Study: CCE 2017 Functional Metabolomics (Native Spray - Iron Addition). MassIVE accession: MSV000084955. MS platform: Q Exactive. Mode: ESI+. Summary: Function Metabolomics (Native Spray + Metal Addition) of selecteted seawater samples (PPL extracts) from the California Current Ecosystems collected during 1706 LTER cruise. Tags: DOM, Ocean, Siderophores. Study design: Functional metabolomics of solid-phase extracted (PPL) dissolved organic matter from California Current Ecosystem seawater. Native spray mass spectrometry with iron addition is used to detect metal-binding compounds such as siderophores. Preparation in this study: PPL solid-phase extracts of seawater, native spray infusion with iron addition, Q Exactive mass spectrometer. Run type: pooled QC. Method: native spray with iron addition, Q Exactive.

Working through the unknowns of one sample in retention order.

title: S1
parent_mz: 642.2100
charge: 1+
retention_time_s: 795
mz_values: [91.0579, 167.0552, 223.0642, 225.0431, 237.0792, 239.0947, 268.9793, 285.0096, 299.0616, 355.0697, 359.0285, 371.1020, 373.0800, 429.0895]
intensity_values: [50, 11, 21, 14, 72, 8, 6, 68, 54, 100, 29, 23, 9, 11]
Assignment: Likely siloxane background ion. (p = 0.95)

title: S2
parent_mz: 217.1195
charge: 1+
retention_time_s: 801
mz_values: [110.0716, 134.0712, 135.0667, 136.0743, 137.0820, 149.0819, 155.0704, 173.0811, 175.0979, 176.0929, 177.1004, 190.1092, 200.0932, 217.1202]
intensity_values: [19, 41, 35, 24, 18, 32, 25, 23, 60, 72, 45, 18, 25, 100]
ion: ["C5H8N3+", "C7H8N3+ loss of C3H5N3", "C6H7N4+ loss of C4H6N2", "C6H8N4+•", "C6H9N4+ loss of C4H4N2", "C7H9N4+ loss of C3H4N2", null, null, "C9H11N4+ loss of CH2N2", "C8H10N5+ loss of C2H3N", "C8H11N5+•", "C9H12N5+ loss of HCN", "C10H10N5+ loss of NH3", "precursor"]
Assignment: Best ion formula, uncertain: C10H13N6+. (p = 0.74)

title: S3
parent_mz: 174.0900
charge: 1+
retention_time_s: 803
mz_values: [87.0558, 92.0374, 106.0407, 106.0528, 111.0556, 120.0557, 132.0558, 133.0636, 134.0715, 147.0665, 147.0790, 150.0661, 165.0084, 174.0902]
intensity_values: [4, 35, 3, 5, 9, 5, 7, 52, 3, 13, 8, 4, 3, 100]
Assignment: Precursor loses HCN to 147.0790. No confident formula. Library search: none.

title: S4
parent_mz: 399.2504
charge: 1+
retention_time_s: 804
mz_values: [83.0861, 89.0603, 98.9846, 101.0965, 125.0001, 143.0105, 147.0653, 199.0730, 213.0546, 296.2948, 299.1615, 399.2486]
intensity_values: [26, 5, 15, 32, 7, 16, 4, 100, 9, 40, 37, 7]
ion: ["C6H11+", "C4H9O2+", "H4O4P+", "C6H13O+ (*CCOCCCC)", "C2H6O4P+", "C2H8O5P+", "C6H11O4+", "C6H16O5P+", null, null, "C12H28O6P+ (*OP(=O)(OCCOCCCC)OCCOCCCC)", "precursor"]
Assignment: [M+H]+ of C18H39O7P, probably Tri(butoxyethyl)phosphate, CCCCOCCOP(=O)(OCCOCCCC)OCCOCCCC. (p = 0.76).
Candidates for C18H39O7P [M+H]+, with the chance of each: 0.76 Tri(butoxyethyl)phosphate, CCCCOCCOP(=O)(OCCOCCCC)OCCOCCCC; 0.24 not listed

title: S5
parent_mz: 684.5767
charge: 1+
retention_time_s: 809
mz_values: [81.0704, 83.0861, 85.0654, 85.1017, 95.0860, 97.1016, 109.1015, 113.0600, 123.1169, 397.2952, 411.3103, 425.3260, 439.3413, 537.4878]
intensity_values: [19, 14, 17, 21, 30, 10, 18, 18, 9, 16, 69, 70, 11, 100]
ion: ["C6H9+", "C6H11+", "C5H9O+", "C6H13+", "C7H11+", "C7H13+", "C8H13+", "C6H9O2+", "C9H15+", "C23H41O5+", "C24H43O5+", "C25H45O5+", "C26H47O5+", "C34H65O4+"]
Assignment: Best ion formula, uncertain: C40H78NO7+.

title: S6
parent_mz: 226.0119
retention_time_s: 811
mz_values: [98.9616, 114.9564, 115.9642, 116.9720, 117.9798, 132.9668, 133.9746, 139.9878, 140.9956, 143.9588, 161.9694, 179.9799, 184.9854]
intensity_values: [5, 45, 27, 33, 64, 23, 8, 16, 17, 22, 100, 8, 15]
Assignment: Likely inorganic or metal-containing ion. (p = 0.80)

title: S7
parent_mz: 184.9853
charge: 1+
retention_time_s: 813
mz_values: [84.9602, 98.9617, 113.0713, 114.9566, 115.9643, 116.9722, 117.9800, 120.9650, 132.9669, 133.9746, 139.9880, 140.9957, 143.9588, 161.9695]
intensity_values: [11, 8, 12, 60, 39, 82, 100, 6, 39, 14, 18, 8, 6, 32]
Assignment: Likely inorganic or metal-containing ion. (p = 0.80)

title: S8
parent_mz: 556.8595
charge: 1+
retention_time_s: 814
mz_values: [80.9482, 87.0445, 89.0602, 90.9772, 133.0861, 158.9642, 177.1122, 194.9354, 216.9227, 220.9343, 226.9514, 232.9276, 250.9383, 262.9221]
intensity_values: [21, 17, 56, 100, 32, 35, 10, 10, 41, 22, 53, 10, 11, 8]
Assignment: Likely inorganic or metal-containing ion. (p = 0.80)

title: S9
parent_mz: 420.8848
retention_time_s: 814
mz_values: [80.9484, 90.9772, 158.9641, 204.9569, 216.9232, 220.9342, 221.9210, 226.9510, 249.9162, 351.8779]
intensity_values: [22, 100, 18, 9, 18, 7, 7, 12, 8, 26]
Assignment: Likely inorganic or metal-containing ion. (p = 0.80)

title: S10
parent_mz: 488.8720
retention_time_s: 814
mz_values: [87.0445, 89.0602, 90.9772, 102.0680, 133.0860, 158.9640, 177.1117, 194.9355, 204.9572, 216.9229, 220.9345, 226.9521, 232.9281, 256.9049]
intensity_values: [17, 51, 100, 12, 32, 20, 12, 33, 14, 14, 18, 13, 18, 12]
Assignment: Likely inorganic or metal-containing ion. (p = 0.65)

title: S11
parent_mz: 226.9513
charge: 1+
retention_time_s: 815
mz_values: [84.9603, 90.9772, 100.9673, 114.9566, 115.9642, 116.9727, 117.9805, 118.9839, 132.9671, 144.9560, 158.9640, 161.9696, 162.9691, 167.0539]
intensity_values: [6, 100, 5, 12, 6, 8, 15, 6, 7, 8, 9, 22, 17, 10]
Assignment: Likely inorganic or metal-containing ion. (p = 0.80)

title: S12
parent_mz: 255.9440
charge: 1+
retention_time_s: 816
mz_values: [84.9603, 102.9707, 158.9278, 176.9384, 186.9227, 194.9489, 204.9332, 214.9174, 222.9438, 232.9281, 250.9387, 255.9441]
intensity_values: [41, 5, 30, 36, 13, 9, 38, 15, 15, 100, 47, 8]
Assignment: Likely inorganic or metal-containing ion. (p = 0.80)

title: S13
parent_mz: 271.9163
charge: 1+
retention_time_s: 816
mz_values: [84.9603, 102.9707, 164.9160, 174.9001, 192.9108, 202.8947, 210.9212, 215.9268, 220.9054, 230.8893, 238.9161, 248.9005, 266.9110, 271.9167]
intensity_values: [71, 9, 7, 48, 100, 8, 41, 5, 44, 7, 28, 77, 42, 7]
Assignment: Likely inorganic or metal-containing ion. (p = 0.80)

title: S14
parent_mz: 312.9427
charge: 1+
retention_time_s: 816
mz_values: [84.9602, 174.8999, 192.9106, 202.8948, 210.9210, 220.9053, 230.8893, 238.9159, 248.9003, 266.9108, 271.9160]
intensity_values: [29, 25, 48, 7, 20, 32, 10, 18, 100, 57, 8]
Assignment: Likely inorganic or metal-containing ion. (p = 0.80)

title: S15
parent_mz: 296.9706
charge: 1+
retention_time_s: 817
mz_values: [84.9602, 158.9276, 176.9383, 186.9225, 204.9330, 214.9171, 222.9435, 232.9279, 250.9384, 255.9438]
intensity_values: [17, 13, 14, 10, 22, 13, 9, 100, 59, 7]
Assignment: Likely inorganic or metal-containing ion. (p = 0.80)

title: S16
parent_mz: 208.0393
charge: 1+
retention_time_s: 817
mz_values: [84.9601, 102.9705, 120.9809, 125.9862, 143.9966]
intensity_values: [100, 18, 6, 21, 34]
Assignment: Reads as calcium adduct ion (CaC7H10N3O2+). (p = 0.80)

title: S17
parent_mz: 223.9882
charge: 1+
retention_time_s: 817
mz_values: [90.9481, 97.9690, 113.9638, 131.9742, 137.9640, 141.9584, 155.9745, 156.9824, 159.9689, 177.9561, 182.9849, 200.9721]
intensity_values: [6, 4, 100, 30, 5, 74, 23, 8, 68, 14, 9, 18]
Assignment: Likely inorganic or metal-containing ion. (p = 0.80)

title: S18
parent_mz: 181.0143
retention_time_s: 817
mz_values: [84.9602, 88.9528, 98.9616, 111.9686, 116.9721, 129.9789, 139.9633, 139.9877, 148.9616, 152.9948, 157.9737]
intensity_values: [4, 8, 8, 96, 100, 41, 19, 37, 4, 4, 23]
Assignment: Likely inorganic or metal-containing ion. (p = 0.80)

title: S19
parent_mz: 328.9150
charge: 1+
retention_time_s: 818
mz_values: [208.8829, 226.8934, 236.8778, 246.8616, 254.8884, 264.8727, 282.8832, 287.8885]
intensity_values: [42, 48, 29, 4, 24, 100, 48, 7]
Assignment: Likely inorganic or metal-containing ion. (p = 0.80)

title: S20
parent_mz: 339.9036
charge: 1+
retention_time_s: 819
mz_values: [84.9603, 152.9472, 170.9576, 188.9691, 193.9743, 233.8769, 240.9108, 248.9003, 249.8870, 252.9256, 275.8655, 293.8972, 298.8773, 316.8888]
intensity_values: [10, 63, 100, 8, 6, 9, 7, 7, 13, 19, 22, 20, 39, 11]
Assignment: Likely inorganic or metal-containing ion. (p = 0.80)

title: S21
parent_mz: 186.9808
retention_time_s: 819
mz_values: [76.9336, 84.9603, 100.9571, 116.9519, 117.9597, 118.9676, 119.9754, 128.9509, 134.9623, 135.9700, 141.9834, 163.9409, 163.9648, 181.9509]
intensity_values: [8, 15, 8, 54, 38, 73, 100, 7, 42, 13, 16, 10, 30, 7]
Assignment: Likely inorganic or metal-containing ion. (p = 0.80)

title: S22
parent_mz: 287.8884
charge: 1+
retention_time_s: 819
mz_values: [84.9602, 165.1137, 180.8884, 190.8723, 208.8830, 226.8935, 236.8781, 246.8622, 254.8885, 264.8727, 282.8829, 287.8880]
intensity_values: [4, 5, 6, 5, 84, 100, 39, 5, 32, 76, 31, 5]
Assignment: Likely inorganic or metal-containing ion. (p = 0.80)

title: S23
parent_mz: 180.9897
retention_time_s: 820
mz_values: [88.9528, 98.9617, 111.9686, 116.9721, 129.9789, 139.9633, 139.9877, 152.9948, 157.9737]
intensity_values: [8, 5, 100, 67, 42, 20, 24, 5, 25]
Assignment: Likely inorganic or metal-containing ion. (p = 0.80)

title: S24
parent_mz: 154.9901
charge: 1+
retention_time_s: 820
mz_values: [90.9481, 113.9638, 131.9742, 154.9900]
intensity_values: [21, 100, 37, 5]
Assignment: Likely inorganic or metal-containing ion. (p = 0.80)

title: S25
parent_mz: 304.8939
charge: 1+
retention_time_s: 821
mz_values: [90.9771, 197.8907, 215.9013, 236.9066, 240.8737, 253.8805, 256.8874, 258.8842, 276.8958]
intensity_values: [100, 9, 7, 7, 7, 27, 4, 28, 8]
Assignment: Likely inorganic or metal-containing ion. (p = 0.80)

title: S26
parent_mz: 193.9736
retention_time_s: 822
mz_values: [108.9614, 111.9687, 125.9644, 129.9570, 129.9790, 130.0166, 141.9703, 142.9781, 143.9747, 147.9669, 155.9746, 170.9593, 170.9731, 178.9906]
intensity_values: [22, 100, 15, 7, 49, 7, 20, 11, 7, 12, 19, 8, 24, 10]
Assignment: Likely inorganic or metal-containing ion. (p = 0.80)

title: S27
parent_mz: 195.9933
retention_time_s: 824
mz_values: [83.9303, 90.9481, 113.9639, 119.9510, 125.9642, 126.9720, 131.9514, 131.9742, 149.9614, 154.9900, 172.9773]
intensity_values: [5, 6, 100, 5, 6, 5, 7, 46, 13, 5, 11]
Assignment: Likely inorganic or metal-containing ion. (p = 0.80)

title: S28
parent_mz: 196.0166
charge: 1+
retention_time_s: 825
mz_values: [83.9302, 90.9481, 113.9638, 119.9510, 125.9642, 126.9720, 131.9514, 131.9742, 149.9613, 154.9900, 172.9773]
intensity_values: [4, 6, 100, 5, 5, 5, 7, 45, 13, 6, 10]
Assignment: Likely inorganic or metal-containing ion. (p = 0.80)

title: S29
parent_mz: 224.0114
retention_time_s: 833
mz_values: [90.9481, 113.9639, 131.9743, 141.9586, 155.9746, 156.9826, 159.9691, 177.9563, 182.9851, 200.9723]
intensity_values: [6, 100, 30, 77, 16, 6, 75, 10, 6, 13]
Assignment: Likely inorganic or metal-containing ion. (p = 0.80)
